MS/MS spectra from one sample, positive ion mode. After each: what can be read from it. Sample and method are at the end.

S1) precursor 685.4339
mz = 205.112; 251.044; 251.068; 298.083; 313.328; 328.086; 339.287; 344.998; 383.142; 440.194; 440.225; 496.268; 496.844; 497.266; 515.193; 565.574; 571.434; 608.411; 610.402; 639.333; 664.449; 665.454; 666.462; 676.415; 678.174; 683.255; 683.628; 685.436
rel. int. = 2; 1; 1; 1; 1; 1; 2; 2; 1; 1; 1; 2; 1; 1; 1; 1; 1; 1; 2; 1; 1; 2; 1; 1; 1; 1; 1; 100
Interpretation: The ion is C42H63NaO4P+. Another ion of the same compound would help confirm this. Eluted at 9.5 min.

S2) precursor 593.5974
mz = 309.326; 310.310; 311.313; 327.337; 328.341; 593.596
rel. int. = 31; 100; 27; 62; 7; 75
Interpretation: Fragment formulas: 327.337 C20H43N2O+, 310.310 C20H40NO+, 309.326 C20H41N2+. Likely CCCCCCCCCCCCCCCCCC(=O)NCCNC(=O)CCCCCCCCCCCCCCCCC or a close isomer (C38H76N2O2, [M+H]+). Class: Fatty Acyls. Confidence 0.74. Eluted at 9.7 min.
Chance of each structure for C38H76N2O2 [M+H]+: CCCCCCCCCCCCCCCCCC(=O)NCCNC(=O)CCCCCCCCCCCCCCCCC 0.74 | not listed 0.26

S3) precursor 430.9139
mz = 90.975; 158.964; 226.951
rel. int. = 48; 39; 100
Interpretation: Likely inorganic or metal-containing ion. Confidence 0.80. Eluted at 10.0 min.

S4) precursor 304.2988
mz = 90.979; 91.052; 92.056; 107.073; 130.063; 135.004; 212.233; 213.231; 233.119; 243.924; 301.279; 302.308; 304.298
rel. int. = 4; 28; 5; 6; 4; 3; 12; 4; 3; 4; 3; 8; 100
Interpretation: The ion is C21H38N+. A better scan would help confirm this. Eluted at 10.0 min.

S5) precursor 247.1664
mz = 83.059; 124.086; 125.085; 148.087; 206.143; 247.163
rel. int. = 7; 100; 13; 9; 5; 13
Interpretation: Ion formula probably C12H19N6+. A better scan would help confirm this. Confidence 0.89. Eluted at 10.0 min.

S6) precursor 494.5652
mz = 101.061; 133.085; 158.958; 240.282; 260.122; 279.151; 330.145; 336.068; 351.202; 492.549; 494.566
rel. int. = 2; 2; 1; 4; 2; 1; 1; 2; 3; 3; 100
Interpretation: Ion formula probably C34H72N+. Eluted at 9.9 min.

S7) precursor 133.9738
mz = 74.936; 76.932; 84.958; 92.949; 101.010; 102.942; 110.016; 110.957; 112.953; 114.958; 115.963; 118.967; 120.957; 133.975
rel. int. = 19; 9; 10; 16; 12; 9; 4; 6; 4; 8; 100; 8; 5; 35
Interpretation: Likely inorganic or metal-containing ion. Confidence 0.80. Eluted at 10.0 min.

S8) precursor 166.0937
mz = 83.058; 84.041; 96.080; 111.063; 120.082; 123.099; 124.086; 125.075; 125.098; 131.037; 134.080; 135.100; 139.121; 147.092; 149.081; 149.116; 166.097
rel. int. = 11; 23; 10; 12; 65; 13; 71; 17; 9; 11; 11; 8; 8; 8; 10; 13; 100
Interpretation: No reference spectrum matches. Formula: undetermined. Low-mass fragments fit 134.080 C5H12NO3+, 96.080 C6H10N+. Eluted at 9.8 min.

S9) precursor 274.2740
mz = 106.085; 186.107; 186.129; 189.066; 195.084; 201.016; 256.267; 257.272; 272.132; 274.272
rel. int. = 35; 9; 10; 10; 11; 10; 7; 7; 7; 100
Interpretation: The ion is C16H36NO2+. Eluted at 9.5 min.

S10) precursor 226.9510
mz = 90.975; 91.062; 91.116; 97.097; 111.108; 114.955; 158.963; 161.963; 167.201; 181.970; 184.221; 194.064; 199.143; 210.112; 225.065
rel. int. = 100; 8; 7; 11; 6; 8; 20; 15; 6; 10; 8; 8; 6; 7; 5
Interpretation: Reads as salt cluster ion (C3H3O6Na4+). Confidence 0.97. Eluted at 10.0 min.

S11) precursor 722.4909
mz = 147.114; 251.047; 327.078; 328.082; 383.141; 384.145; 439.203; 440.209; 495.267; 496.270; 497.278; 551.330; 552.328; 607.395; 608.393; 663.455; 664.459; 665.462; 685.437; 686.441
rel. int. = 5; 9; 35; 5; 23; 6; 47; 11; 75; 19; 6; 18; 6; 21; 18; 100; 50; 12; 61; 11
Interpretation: Peaks explained: 497.278 C30H42O4P+, 439.203 C26H32O4P+. Ion formula probably C44H69NO5P+. Eluted at 9.5 min.

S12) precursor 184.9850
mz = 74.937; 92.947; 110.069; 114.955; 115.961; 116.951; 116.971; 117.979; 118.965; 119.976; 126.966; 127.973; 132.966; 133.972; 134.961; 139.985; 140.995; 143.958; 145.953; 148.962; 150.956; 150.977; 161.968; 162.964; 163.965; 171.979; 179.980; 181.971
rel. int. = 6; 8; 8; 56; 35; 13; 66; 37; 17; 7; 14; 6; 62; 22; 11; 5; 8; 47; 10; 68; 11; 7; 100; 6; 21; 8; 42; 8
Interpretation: Likely inorganic or metal-containing ion. Confidence 0.80. Eluted at 10.0 min.

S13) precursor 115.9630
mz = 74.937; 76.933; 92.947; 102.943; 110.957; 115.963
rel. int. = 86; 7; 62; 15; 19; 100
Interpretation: Likely inorganic or metal-containing ion. Confidence 0.80. Eluted at 10.0 min.

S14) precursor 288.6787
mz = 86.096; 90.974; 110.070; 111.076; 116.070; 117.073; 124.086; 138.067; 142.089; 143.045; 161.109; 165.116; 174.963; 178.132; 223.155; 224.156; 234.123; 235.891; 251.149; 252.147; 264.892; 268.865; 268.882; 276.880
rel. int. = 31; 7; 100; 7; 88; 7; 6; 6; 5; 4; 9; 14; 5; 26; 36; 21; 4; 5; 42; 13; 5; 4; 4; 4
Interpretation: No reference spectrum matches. Formula: undetermined. Low-mass fragments fit 86.096 C5H12N+. Eluted at 10.0 min.

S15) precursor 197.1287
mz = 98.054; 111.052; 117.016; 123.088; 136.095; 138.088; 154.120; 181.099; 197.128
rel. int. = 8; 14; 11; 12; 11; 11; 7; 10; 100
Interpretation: Ion formula probably C10H17N2O2+. Eluted at 9.7 min.

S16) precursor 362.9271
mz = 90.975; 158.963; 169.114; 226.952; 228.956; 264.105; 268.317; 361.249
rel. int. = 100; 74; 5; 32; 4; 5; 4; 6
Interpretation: Likely inorganic or metal-containing ion. Confidence 0.80. Eluted at 10.0 min.

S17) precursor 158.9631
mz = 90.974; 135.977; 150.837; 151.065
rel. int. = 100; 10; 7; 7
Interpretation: Reads as salt cluster ion (C2H2O4Na3+). A better scan would help confirm this. Confidence 0.88. Eluted at 10.0 min.

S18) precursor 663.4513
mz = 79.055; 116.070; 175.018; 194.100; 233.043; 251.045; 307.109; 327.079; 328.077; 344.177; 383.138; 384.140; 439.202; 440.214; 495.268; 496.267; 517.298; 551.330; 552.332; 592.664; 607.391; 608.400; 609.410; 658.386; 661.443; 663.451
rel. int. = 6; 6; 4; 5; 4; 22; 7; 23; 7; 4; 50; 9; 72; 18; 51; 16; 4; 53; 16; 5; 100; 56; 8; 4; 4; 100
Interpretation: Tentatively Tris(2,4-di-tert-butylphenyl)phosphate, CC(C)(C)c1ccc(OP(=O)(Oc2ccc(C(C)(C)C)cc2C(C)(C)C)Oc2ccc(C(C)(C)C)cc2C(C)(C)C)c(C(C)(C)C)c1 or a related isomer (C42H63O4P, [M+H]+). Class: Organic phosphoric acids and derivatives. Confidence 0.70. Eluted at 9.5 min.
Chance of each structure for C42H63O4P [M+H]+: Tris(2,4-di-tert-butylphenyl)phosphate, CC(C)(C)c1ccc(OP(=O)(Oc2ccc(C(C)(C)C)cc2C(C)(C)C)Oc2ccc(C(C)(C)C)cc2C(C)(C)C)c(C(C)(C)C)c1 0.35 | not listed 0.65

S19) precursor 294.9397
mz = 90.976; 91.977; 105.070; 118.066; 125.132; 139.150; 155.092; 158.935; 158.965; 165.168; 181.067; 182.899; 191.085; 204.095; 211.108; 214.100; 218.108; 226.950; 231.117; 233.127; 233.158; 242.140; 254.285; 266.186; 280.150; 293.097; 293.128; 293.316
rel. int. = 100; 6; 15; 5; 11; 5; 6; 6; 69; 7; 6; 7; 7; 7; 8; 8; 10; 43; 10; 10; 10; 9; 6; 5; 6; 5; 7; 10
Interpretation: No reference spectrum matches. Formula: undetermined. Eluted at 10.0 min.

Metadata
Source: Escherichia coli
Acquired on: maXis 4G
Medium: tryptic soy broth
Material: culture supernatant
Extract: solid-phase extraction, methanol eluate
Project: AMG Bloom Attack
Repository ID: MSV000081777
